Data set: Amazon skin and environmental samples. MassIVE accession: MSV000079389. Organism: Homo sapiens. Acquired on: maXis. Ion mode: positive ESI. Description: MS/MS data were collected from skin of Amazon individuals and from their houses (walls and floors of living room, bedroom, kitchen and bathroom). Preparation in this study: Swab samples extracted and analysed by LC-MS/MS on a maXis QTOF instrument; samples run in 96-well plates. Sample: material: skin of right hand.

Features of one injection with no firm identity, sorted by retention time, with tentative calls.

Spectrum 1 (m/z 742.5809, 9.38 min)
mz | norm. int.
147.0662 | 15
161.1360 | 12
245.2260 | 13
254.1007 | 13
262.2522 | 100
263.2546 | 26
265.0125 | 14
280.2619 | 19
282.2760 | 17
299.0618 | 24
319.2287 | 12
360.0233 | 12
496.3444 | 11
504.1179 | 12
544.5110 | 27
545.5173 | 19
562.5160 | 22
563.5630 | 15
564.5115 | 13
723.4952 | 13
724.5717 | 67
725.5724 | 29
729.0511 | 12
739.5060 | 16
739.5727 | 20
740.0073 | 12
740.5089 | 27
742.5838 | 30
Likely the lipid HexCer 36:2;O3 (C42H79NO9, [M+H]+).
Assigned peaks: 742.5838 = C42H80NO9+ (precursor); 724.5717 = C42H78NO8+ loss of H2O; 562.5160 = C36H68NO3+; 544.5110 = C36H66NO2+; 319.2287 = C20H31O3+; 280.2619 = C18H34NO+; 262.2522 = C18H32N+; 254.1007 = C12H16NO5+; 245.2260 = C18H29+; 147.0662 = C6H11O4+

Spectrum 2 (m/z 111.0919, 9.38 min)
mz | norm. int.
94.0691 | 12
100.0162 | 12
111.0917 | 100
Best ion formula, uncertain: C6H11N2+. A better scan would help confirm this.

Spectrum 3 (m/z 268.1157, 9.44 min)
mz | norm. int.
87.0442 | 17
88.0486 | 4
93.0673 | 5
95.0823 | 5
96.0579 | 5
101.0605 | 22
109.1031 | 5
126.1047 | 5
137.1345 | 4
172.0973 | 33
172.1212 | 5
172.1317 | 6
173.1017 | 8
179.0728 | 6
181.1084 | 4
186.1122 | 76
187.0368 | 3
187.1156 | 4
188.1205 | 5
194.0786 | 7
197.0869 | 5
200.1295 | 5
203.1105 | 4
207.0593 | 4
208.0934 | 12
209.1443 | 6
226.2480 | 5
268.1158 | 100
C11H19NNaO5+; most likely C11H19NO5 as [M+Na]+. No structure assigned. A better scan would help confirm this.
Possible structures for C11H19NO5 [M+Na]+ (probability): CC(=O)OCCCN(CCOC(C)=O)C(C)=O (in silico), p=8%; 2-(2-propanoyloxypropanoylamino)ethyl propanoate, CCC(=O)OCCNC(=O)C(C)OC(=O)CC, p=3%; something else, p=89%
Assigned peaks: 268.1158 = C11H19NNaO5+ (precursor); 208.0934 = C9H15NNaO3+ loss of C2H4O2; 194.0786 = C8H13NNaO3+ loss of C3H6O2; 186.1122 = C9H16NO3+ loss of C2H3NaO2; 172.0973 = C8H14NO3+ loss of C3H5NaO2; 101.0605 = C5H9O2+; 87.0442 = C4H7O2+

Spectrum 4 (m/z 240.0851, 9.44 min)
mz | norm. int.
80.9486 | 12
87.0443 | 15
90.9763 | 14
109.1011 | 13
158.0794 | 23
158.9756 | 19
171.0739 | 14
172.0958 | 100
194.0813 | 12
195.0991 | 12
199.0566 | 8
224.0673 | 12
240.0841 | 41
Fragments with one fitting formula: 109.1011 C8H13+, 87.0443 C4H7O2+. No confident formula. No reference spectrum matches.

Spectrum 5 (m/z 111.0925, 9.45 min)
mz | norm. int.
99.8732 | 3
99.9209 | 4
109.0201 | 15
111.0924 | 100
Best ion formula, uncertain: C6H11N2+. A better scan would help confirm this.

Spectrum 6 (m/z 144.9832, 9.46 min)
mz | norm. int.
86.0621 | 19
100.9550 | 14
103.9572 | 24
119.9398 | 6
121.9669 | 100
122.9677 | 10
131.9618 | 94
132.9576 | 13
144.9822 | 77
Reads as inorganic or metal-containing ion.

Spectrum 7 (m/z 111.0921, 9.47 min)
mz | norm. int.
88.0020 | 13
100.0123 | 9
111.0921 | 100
Best ion formula, uncertain: C6H11N2+. A better scan would help confirm this.

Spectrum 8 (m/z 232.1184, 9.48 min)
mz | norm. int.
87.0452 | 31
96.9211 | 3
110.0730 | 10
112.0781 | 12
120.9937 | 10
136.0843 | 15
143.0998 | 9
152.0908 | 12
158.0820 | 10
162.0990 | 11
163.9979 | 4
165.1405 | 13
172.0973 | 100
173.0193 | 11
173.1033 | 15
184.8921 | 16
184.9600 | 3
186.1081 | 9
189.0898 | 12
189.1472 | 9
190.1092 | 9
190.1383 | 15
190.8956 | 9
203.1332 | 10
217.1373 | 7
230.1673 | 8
C10H18NO5+; most likely C10H17NO5 as [M+H]+. No structure assigned.

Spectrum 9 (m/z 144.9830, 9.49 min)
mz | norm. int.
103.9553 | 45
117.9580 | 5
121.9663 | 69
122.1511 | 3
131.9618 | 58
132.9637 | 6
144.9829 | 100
Reads as inorganic or metal-containing ion.

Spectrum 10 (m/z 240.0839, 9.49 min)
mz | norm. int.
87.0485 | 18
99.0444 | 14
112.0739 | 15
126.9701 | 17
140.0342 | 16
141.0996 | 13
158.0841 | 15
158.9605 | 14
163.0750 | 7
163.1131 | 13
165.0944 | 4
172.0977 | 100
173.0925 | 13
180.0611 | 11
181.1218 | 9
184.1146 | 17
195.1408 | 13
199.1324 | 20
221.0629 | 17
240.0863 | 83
Fragments with one fitting formula: 172.0977 C8H14NO3+, 99.0444 C5H7O2+. No confident formula. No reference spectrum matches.

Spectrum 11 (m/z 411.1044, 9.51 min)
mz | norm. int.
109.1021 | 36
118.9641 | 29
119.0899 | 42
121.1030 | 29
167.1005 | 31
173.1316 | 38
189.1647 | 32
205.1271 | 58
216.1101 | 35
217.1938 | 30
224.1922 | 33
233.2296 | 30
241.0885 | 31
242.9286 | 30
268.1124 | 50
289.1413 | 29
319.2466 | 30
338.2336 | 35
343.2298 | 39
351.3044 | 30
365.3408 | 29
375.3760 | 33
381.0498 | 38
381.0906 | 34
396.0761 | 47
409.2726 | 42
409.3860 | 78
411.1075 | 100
Best ion formula, uncertain: C20H20NaO8+. A better scan would help confirm this. Much of the strong signal is not assigned to this ion.

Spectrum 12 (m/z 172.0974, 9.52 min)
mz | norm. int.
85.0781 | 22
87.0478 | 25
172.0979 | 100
Best ion formula, uncertain: C8H14NO3+. A better scan would help confirm this.

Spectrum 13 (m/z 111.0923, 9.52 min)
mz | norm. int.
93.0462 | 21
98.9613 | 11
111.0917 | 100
Best ion formula, uncertain: C6H11N2+. A better scan would help confirm this.

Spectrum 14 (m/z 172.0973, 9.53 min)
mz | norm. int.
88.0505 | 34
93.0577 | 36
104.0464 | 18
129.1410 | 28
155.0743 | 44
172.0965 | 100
C8H14NO3+; most likely C8H13NO3 as [M+H]+. No structure assigned.

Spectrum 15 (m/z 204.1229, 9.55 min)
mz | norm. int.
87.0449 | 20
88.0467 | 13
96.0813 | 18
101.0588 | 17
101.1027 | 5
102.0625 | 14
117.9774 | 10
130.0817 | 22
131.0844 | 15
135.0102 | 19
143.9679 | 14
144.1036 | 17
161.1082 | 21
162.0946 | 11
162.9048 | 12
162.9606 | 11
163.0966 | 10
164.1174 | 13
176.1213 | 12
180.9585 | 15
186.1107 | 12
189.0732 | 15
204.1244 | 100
Best ion formula, uncertain: C9H18NO4+.
